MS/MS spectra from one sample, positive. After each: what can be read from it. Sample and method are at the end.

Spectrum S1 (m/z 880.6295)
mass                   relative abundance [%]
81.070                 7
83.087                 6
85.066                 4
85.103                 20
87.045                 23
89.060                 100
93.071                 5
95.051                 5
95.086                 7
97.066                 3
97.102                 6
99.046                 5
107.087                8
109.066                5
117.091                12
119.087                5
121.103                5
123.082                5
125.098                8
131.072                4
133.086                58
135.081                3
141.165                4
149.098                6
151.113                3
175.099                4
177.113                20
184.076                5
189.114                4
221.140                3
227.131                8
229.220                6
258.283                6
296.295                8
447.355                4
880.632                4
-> Fragments with one fitting formula: 133.086 C6H13O3+, 117.091 C6H13O2+, 95.086 C7H11+, 89.060 C4H9O2+, 87.045 C4H7O2+, 81.070 C6H9+. Often a marker: 133.086 (polyethylene glycol unit), 89.060 (polyethylene glycol unit); isomers are possible. No formula scored well. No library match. Retention 5.2 min.

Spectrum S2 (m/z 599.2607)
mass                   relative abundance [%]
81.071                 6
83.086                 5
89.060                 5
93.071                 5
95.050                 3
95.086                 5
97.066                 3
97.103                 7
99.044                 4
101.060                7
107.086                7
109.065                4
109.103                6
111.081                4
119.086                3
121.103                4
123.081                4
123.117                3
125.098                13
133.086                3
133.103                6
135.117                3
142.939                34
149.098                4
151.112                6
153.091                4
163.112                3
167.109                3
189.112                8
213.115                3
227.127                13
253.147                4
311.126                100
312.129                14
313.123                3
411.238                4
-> Ion formula probably C34H40NaO8+. Retention 5.0 min.
Peaks: m/z 81.071 C6H9+; m/z 83.086 C6H11+; m/z 95.086 C7H11+; m/z 101.060 C5H9O2+; m/z 107.086 C8H11+; m/z 151.112 C10H15O+; m/z 189.112 C9H17O4+; m/z 227.127 C12H19O4+; m/z 311.126 C17H20NaO4+

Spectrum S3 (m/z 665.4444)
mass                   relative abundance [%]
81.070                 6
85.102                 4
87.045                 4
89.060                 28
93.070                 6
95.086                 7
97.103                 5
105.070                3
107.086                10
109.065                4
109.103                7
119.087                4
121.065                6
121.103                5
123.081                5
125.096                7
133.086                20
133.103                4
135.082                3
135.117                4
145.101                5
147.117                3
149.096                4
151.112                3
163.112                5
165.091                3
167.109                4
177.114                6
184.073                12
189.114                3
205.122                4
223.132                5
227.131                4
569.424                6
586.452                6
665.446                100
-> Fragments with one fitting formula: 163.112 C11H15O+, 151.112 C10H15O+, 147.117 C11H15+, 145.101 C11H13+, 135.117 C10H15+, 133.086 C6H13O3+, 125.096 C8H13O+, 123.081 C8H11O+, 121.065 C8H9O+, 109.065 C7H9O+, 107.086 C8H11+, 105.070 C8H9+, 95.086 C7H11+, 93.070 C7H9+, 89.060 C4H9O2+, 85.102 C6H13+, 81.070 C6H9+. Often a marker: 133.086 (polyethylene glycol unit), 89.060 (polyethylene glycol unit); isomers are possible. No formula scored well. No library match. Retention 5.2 min.

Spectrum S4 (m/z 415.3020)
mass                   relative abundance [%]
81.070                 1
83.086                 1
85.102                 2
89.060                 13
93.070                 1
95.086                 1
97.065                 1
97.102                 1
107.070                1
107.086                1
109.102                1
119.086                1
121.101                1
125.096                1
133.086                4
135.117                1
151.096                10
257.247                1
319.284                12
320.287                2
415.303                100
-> Tentatively 2-[2-[2-[2-(2-undecoxyethoxy)ethoxy]ethoxy]ethoxy]ethanol, CCCCCCCCCCCOCCOCCOCCOCCOCCO or a related isomer (C21H44O6, [M+Na]+). Likely class: Organooxygen compounds. Another ion of the same compound would help confirm this. Retention 5.4 min.
Peaks: m/z 81.070 C6H9+; m/z 83.086 C6H11+; m/z 85.102 C6H13+; m/z 93.070 C7H9+; m/z 95.086 C7H11+; m/z 97.065 C6H9O+; m/z 97.102 C7H13+; m/z 107.070 C4H11O3+; m/z 107.086 C8H11+; m/z 109.102 C8H13+; m/z 119.086 C9H11+; m/z 121.101 C9H13+; m/z 125.096 C8H13O+; m/z 151.096 C6H15O4+; m/z 319.284 C18H39O4+ loss of C3H5NaO2; m/z 415.303 precursor

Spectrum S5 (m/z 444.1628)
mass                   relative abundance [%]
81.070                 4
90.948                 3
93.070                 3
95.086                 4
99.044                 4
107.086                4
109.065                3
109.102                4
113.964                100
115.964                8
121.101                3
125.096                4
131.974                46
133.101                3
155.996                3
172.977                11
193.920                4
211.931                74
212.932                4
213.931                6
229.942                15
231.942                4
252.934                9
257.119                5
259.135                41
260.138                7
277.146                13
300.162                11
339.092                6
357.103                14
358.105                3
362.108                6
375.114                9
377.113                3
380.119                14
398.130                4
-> Reads as iron adduct ion (FeC18H34N3O4S+). Retention 5.0 min.

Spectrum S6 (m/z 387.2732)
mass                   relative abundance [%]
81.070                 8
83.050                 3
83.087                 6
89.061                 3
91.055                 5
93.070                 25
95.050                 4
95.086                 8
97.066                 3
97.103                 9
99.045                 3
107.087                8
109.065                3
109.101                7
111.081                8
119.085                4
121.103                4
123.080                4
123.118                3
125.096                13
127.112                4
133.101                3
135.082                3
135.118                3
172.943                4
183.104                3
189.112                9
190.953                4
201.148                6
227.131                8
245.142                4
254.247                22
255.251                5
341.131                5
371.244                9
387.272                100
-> Ion formula probably C19H40NaO6+. Another ion of the same compound would help confirm this. Retention 5.1 min.

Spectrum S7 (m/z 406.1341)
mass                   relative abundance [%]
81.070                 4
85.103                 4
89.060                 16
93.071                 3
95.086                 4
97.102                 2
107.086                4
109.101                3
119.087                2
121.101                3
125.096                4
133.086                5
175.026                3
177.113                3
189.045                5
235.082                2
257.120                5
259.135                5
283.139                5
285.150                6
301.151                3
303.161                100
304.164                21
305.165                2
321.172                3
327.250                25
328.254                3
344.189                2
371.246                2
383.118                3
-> Fragments with one fitting formula: 133.086 C6H13O3+, 89.060 C4H9O2+. Often a marker: 89.060 (polyethylene glycol unit); isomers are possible. No formula scored well. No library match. Retention 5.2 min.

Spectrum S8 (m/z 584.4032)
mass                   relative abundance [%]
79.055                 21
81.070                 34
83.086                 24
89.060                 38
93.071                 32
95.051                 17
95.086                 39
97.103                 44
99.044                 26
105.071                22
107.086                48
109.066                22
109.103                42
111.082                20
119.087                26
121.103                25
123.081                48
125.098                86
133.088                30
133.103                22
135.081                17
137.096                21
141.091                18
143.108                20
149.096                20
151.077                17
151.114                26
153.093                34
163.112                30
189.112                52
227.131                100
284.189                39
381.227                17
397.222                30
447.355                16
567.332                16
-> Fragments with one fitting formula: 163.112 C11H15O+, 149.096 C10H13O+, 141.091 C8H13O2+, 137.096 C9H13O+, 135.081 C9H11O+, 123.081 C8H11O+, 107.086 C8H11+, 99.044 C5H7O2+, 95.086 C7H11+, 89.060 C4H9O2+, 83.086 C6H11+, 81.070 C6H9+, 79.055 C6H7+. Often a marker: 89.060 (polyethylene glycol unit); isomers are possible. No formula scored well. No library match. Retention 5.0 min.

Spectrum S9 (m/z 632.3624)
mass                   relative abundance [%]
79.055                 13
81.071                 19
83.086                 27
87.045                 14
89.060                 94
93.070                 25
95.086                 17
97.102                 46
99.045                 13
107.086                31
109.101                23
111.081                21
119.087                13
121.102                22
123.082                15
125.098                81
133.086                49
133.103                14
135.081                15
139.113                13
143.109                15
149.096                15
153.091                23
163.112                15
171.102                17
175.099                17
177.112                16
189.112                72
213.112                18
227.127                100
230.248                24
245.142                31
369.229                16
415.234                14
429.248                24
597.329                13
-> Fragments with one fitting formula: 171.102 C9H15O3+, 163.112 C11H15O+, 149.096 C10H13O+, 135.081 C9H11O+, 133.086 C6H13O3+, 121.102 C9H13+, 111.081 C7H11O+, 109.101 C8H13+, 107.086 C8H11+, 99.045 C5H7O2+, 97.102 C7H13+, 95.086 C7H11+, 93.070 C7H9+, 89.060 C4H9O2+, 83.086 C6H11+. Often a marker: 133.086 (polyethylene glycol unit), 89.060 (polyethylene glycol unit); isomers are possible. No formula scored well. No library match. Retention 4.8 min.

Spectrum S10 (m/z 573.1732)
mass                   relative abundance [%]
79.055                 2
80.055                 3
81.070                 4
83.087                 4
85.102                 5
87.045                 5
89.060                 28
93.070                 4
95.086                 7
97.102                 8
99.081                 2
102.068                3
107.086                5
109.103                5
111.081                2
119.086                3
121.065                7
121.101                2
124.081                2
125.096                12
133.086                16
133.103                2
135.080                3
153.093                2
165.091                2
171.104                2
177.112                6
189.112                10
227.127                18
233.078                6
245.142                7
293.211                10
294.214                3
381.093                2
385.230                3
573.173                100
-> Ion formula probably C30H30NaO10+. Another ion of the same compound would help confirm this. Retention 5.3 min.
Peaks: m/z 79.055 C6H7+; m/z 81.070 C6H9+; m/z 85.102 C6H13+; m/z 87.045 C4H7O2+; m/z 89.060 C4H9O2+; m/z 93.070 C7H9+; m/z 95.086 C7H11+; m/z 97.102 C7H13+; m/z 99.081 C6H11O+; m/z 107.086 C8H11+; m/z 111.081 C7H11O+; m/z 119.086 C9H11+; m/z 121.065 C8H9O+; m/z 121.101 C9H13+; m/z 125.096 C8H13O+; m/z 133.086 C6H13O3+; m/z 135.080 C9H11O+; m/z 165.091 C10H13O2+; m/z 177.112 C8H17O4+; m/z 189.112 C9H17O4+; m/z 227.127 C12H19O4+; m/z 233.078 C11H14NaO4+; m/z 381.093 C19H18NaO7+; m/z 573.173 precursor

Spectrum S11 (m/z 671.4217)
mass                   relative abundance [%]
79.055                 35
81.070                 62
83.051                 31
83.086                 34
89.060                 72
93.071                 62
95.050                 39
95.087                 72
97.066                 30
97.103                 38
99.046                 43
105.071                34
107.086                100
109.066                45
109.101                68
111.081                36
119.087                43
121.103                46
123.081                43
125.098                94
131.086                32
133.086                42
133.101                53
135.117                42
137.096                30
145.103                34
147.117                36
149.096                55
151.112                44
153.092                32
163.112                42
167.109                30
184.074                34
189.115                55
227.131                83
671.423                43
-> Fragments with one fitting formula: 163.112 C11H15O+, 153.092 C9H13O2+, 151.112 C10H15O+, 149.096 C10H13O+, 147.117 C11H15+, 137.096 C9H13O+, 135.117 C10H15+, 133.101 C10H13+, 133.086 C6H13O3+, 131.086 C10H11+, 123.081 C8H11O+, 111.081 C7H11O+, 109.101 C8H13+, 107.086 C8H11+, 95.050 C6H7O+, 89.060 C4H9O2+, 83.086 C6H11+, 81.070 C6H9+, 79.055 C6H7+. Often a marker: 133.086 (polyethylene glycol unit), 89.060 (polyethylene glycol unit); isomers are possible. No formula scored well. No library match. Retention 5.0 min.

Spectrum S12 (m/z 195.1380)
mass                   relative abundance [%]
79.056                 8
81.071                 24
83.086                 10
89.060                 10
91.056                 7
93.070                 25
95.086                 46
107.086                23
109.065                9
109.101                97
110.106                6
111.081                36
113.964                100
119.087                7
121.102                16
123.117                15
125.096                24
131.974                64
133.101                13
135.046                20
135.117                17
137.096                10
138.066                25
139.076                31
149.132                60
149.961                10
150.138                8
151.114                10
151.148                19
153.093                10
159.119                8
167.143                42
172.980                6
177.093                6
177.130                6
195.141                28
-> C12H19O2+; most likely C12H18O2 as [M+H]+. No structure assigned. Retention 4.7 min.
Peaks: m/z 81.071 C6H9+; m/z 83.086 C6H11+; m/z 93.070 C7H9+; m/z 95.086 C7H11+; m/z 107.086 C8H11+ loss of C4H8O2; m/z 109.065 C7H9O+ loss of C5H10O; m/z 109.101 C8H13+ loss of C4H6O2; m/z 111.081 C7H11O+ loss of C5H8O; m/z 121.102 C9H13+ loss of C3H6O2; m/z 123.117 C9H15+ loss of C3H4O2; m/z 125.096 C8H13O+ loss of C4H6O; m/z 133.101 C10H13+ loss of C2H6O2; m/z 135.117 C10H15+ loss of C2H4O2; m/z 137.096 C9H13O+ loss of C3H6O; m/z 139.076 C8H11O2+ loss of C4H8; m/z 149.132 C11H17+ loss of CH2O2; m/z 151.148 C11H19+ loss of CO2; m/z 167.143 C11H19O+ loss of CO

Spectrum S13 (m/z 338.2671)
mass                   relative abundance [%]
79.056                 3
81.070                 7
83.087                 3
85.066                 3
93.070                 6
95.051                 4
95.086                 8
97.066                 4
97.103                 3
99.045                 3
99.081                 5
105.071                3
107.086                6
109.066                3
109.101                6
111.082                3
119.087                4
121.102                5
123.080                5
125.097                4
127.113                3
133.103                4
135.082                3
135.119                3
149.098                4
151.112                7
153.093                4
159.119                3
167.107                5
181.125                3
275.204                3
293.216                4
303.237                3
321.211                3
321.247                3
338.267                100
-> Fragments with one fitting formula: 151.112 C10H15O+, 123.080 C8H11O+, 121.102 C9H13+, 109.101 C8H13+, 107.086 C8H11+, 99.081 C6H11O+, 95.086 C7H11+, 93.070 C7H9+, 81.070 C6H9+. No formula scored well. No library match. Retention 4.6 min.

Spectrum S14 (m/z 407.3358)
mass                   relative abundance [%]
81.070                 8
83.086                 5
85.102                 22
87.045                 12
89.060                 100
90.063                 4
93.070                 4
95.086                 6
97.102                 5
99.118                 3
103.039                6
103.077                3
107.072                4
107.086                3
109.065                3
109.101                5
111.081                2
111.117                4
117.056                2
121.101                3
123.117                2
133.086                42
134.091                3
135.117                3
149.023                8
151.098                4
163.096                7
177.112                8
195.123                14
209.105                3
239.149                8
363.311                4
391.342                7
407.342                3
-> Likely Laureth-5, CCCCCCCCCCCCOCCOCCOCCOCCOCCO or a close isomer (C22H46O6, [M+H]+). Likely class: Organooxygen compounds. Retention 5.6 min.
Candidates for C22H46O6 [M+H]+, with the chance of each: 0.71 Laureth-5, CCCCCCCCCCCCOCCOCCOCCOCCOCCO; 0.04 CCCCCCCCC(C)CCOCCOCCOCCOCCOCCO; 0.03 CCCCCCC(C)CCCCOCCOCCOCCOCCOCCO; 0.22 other
Peaks: m/z 81.070 C6H9+; m/z 83.086 C6H11+; m/z 85.102 C6H13+; m/z 87.045 C4H7O2+; m/z 93.070 C7H9+; m/z 95.086 C7H11+; m/z 97.102 C7H13+; m/z 103.039 C4H7O3+; m/z 109.101 C8H13+; m/z 163.096 C7H15O4+; m/z 195.123 C8H19O5+; m/z 239.149 C10H23O6+; m/z 363.311 C20H43O5+ loss of C2H4O; m/z 407.342 precursor

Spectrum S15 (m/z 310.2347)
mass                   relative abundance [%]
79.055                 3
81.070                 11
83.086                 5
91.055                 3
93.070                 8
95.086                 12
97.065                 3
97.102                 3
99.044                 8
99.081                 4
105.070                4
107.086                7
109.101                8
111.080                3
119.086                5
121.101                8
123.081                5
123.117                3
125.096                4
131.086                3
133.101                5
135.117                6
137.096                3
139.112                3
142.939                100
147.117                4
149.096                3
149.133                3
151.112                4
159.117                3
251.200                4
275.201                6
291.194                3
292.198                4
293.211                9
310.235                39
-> Ion formula C16H33NNaO3+; adduct and structure open. Another ion of the same compound would help confirm this. Some main peaks are unassigned, so the spectrum may be mixed. Retention 4.9 min.

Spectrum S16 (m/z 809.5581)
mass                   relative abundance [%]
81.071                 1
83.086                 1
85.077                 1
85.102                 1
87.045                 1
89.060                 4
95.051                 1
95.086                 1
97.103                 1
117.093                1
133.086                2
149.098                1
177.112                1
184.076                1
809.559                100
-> C40H82NaO14+; most likely C40H82O14 as [M+Na]+. No structure assigned. Another ion of the same compound would help confirm this. Retention 5.7 min.
Peaks: m/z 83.086 C6H11+; m/z 85.102 C6H13+; m/z 87.045 C4H7O2+; m/z 89.060 C4H9O2+; m/z 95.086 C7H11+; m/z 133.086 C6H13O3+; m/z 177.112 C8H17O4+; m/z 809.559 precursor

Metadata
Organism or sample type: Homo sapiens
Mass spectrometer: Q Exactive
Preparation in this study: Swabs with prewashed 50% ethanol, data dependent MS/MS on a Q Exactive.
Run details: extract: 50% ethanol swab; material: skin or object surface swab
Project: MS Group 4 Person 4.1 through 4.4
Accession: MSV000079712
